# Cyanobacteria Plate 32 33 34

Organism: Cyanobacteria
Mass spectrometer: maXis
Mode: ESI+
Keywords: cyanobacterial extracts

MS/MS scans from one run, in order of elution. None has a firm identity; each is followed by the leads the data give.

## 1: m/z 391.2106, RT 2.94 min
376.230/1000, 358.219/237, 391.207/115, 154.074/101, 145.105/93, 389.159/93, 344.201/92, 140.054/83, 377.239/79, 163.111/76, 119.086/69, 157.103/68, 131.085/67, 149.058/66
Ion formula probably C20H32NaO6+. This spectrum alone may not be enough to confirm it. Some main peaks are unassigned, so the spectrum may be mixed.

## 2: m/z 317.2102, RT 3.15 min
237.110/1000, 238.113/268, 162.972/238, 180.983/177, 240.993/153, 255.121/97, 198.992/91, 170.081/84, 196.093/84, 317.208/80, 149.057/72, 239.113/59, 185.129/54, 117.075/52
Ion formula probably C20H29O3+. This scan alone may not settle the call. Some main peaks are unassigned, so the spectrum may be mixed.

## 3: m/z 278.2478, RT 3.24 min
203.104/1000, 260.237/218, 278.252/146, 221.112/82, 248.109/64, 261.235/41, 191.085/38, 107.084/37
The ion is C18H32NO+. This scan alone may not settle the call. Some main peaks are unassigned, so the spectrum may be mixed.

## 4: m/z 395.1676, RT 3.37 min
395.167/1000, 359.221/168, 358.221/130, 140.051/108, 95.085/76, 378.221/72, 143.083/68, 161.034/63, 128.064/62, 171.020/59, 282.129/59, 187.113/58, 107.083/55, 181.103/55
Ion formula probably C18H28NaO8+. This ion alone may not settle the call.

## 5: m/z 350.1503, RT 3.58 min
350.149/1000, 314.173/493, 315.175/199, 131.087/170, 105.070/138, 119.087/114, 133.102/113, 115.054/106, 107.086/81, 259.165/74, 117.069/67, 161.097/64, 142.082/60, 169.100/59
Precursor loses HCl to 314.173. Fragments with one fitting formula: 133.102 C10H13+, 115.054 C9H7+, 107.086 C8H11+, 105.070 C8H9+.

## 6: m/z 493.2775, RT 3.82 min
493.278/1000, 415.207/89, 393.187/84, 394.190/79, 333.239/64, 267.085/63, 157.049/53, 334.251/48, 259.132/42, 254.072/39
Ion formula probably C25H42NaO8+. This scan alone may not settle the call. Estimated probability 0.72.
Peaks:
- 157.049 C7H9O4+
- 333.239 C19H34NaO3+ (loss of C6H8O5)
- 334.251 C21H34O3+•
- 393.187 C19H30NaO7+ (loss of C6H12O)
- 493.278 C25H42NaO8+ (precursor)

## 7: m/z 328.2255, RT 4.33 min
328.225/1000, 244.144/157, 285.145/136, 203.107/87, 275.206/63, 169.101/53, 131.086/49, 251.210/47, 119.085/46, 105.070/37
Fragments with one fitting formula: 169.101 C13H13+, 131.086 C10H11+, 119.085 C9H11+, 105.070 C8H9+.

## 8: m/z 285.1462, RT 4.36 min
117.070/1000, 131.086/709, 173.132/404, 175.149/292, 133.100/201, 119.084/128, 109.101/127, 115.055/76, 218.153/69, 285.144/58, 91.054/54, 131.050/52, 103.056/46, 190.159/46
Ion formula probably C16H22NaO3+. Estimated probability 0.65.
Peaks:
- 91.054 C7H7+ (loss of C9H15NaO3)
- 109.101 C8H13+ (loss of C8H9NaO3)
- 115.055 C9H7+ (loss of C7H15NaO3)
- 117.070 C9H9+ (loss of C7H13NaO3)
- 131.050 C9H7O+ (loss of C7H15NaO2)
- 131.086 C10H11+ (loss of C6H11NaO3)
- 173.132 C13H17+ (loss of C3H5NaO3)
- 175.149 C13H19+ (loss of C3H3NaO3)
- 285.144 C16H22NaO3+ (precursor)

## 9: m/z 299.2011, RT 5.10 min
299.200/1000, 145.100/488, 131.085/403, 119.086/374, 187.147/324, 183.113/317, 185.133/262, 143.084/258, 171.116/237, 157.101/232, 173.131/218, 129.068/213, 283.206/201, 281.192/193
The ion is C20H27O2+.

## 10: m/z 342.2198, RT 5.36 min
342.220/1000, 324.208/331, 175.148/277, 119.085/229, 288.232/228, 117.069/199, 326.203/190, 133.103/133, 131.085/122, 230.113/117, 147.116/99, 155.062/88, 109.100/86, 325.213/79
Ion C19H33ClNO2+, likely [M+H]+ of C19H32ClNO2; structure open. Estimated probability 0.82.
Peaks:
- 117.069 C9H9+
- 119.085 C9H11+
- 131.085 C10H11+
- 147.116 C11H15+ (loss of C8H18ClNO2)
- 155.062 C9H12Cl+ (loss of C10H21NO2)
- 175.148 C13H19+ (loss of C6H14ClNO2)
- 288.232 C19H30NO+ (loss of H3ClO)
- 324.208 C19H31ClNO+ (loss of H2O)
- 342.220 C19H33ClNO2+ (precursor)

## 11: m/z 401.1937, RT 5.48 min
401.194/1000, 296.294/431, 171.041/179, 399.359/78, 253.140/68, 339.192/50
Ion formula probably C21H30NaO6+.

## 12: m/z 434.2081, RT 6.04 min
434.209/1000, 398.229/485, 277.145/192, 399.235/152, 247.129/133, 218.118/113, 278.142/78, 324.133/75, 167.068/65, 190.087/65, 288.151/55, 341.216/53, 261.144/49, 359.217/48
Precursor loses HCl to 398.229, C6H10O4 to 288.151.

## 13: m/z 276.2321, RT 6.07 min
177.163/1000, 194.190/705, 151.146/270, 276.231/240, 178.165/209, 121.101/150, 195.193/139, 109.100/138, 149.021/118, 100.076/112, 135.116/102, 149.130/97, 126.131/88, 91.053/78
Ranked ion formulas (unconfirmed): C18H30NO+ 0.77. Assuming C18H30NO+: assigned ions: 194.190 C13H24N+, 177.163 C13H21+, 135.116 C10H15+, 121.101 C9H13+, 100.076 C5H10NO+.
